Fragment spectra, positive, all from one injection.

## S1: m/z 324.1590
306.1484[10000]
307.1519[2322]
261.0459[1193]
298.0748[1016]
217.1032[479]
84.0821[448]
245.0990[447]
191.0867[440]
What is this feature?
Mass differences fit H2O to 306.1484. Ranked ion formulas (unconfirmed): C20H22NO3+ (score 0.87, explains 28%). Top candidate: [M+H]+ of C20H21NO3. Assuming C20H22NO3+: fragment formulas: 306.1484 C20H20NO2+, 191.0867 C15H11+. RT 2.9 min.

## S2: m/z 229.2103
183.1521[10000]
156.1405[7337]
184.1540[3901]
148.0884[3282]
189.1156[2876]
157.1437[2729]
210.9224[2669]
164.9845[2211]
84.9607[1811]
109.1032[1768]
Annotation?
Ion formula probably C12H26N3O+. The selected precursor is its M+1 isotope peak. RT 3.0 min.

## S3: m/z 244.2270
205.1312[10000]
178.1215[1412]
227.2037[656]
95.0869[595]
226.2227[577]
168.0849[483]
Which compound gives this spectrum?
Ion formula probably C14H30NO2+. Much of the strong signal is not assigned to this ion. RT 3.0 min.

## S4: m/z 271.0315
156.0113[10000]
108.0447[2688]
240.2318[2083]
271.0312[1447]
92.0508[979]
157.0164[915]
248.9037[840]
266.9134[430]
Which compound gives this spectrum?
[M+H]+ of C9H10N4O2S2, probably sulfamethizole, Cc1nnc(NS(=O)(=O)c2ccc(N)cc2)s1. Likely class: Benzene and substituted derivatives. A better scan would help confirm this. RT 3.1 min.
Assigned peaks: 271.0312 = C9H11N4O2S2+ (precursor); 156.0113 = C6H6NO2S+ (*S(=O)(=O)c1ccc(N)cc1); 108.0447 = C6H6NO+
Ranked candidates for C9H10N4O2S2 [M+H]+: sulfamethizole, Cc1nnc(NS(=O)(=O)c2ccc(N)cc2)s1, p=73%; Cc1nsc(NS(=O)(=O)c2ccc(N)cc2)n1, p=6%; none of these, p=21%

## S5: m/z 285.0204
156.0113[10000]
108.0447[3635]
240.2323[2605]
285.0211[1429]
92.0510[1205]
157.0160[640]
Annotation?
[M+H]+ of C10H9ClN4O2S; best candidate, uncertain: Sulfachloropyridazine, Nc1ccc(S(=O)(=O)Nc2ccc(Cl)nn2)cc1. This spectrum alone may not be enough to confirm it. RT 3.5 min.
Assigned peaks: 285.0211 = C10H10ClN4O2S+ (precursor); 156.0113 = C6H6NO2S+; 108.0447 = C6H6NO+
Ranked candidates for C10H9ClN4O2S [M+H]+: Sulfachloropyridazine, Nc1ccc(S(=O)(=O)Nc2ccc(Cl)nn2)cc1, p=53%; Sulfaclozine, Nc1ccc(S(=O)(=O)Nc2cncc(Cl)n2)cc1, p=8%; none of these, p=39%

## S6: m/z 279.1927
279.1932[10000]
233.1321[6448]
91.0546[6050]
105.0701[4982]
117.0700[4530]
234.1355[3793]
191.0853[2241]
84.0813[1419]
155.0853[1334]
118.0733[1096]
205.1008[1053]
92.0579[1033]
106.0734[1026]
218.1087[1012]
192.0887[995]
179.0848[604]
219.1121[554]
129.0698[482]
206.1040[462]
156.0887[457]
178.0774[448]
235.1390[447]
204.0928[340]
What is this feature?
Ion formula probably C20H24N+. The selected precursor is its M+1 isotope peak. RT 3.7 min.

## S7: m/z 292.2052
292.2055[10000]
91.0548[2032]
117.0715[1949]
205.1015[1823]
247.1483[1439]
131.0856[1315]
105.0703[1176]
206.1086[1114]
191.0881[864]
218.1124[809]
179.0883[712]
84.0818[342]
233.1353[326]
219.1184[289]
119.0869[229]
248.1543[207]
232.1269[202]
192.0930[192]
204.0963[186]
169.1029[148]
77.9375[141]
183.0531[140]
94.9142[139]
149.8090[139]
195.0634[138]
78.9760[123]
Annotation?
Likely formula C21H25N ([M+H]+, ion C21H26N+). A better scan would help confirm this. RT 4.1 min.
Assigned peaks: 292.2055 = C21H26N+ (precursor); 247.1483 = C19H19+ (loss of C2H7N); 206.1086 = C16H14+•; 205.1015 = C16H13+ (loss of C5H13N); 131.0856 = C10H11+; 105.0703 = C8H9+; 91.0548 = C7H7+; 84.0818 = C5H10N+
Ranked candidates: CCN(C)CCC=C1c2ccccc2CCc2ccccc21 as [M+H]+, p=30%; CC(C)NCCC=C1c2ccccc2CCc2ccccc21 as [M+H]+, p=14%; C[N+](C)(C)CCC=C1c2ccccc2CCc2ccccc21 as [M]+, p=5%; none of these, p=51%

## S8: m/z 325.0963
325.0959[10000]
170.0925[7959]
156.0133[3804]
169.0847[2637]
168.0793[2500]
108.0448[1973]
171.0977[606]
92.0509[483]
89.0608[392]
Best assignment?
Ion formula probably C13H17N4O4S+. This spectrum alone may not be enough to confirm it. RT 4.1 min.
Assigned peaks: 325.0959 = C13H17N4O4S+ (precursor); 170.0925 = C7H12N3O2+; 169.0847 = C7H11N3O2+•; 168.0793 = C9H12O3+•; 108.0448 = C6H6NO+; 89.0608 = C4H9O2+
Ranked candidates for C13H16N4O4S [M+H]+: COc1nc(C)nc(NS(=O)(=O)c2ccc(N)cc2)c1OC (in silico), p=12%; COc1cc(N(C)S(=O)(=O)c2ccc(N)cc2)nc(OC)n1, p=3%; none of these, p=85%

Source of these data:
Listed for the study as a whole: Homo sapiens, environmental samples
MS platform: Orbitrap (Q-Exactive)
Preparation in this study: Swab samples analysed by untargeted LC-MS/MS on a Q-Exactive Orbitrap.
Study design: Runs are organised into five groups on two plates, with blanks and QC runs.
